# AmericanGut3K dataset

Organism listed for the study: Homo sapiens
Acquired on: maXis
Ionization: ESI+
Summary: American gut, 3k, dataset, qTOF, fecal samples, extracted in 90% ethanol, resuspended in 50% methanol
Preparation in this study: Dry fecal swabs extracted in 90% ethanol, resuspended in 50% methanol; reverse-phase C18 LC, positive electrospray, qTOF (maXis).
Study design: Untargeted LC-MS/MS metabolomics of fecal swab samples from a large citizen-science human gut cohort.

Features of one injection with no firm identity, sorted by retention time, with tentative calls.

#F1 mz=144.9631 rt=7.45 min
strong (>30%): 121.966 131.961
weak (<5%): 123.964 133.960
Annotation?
Likely inorganic or metal-containing ion.

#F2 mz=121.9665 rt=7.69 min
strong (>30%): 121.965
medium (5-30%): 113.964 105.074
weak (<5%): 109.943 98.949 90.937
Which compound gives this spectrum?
Likely inorganic or metal-containing ion. A better scan would help confirm this.

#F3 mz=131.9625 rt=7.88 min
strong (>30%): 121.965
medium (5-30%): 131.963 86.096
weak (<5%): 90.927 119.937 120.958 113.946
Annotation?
Likely inorganic or metal-containing ion. A better scan would help confirm this.

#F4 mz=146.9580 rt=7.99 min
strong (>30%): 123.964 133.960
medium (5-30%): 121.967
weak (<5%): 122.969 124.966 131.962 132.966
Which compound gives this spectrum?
Likely inorganic or metal-containing ion.

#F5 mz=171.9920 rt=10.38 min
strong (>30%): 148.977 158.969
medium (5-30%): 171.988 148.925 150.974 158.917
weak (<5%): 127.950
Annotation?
Likely inorganic or metal-containing ion.

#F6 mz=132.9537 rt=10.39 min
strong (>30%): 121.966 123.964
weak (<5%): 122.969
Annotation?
Likely inorganic or metal-containing ion.
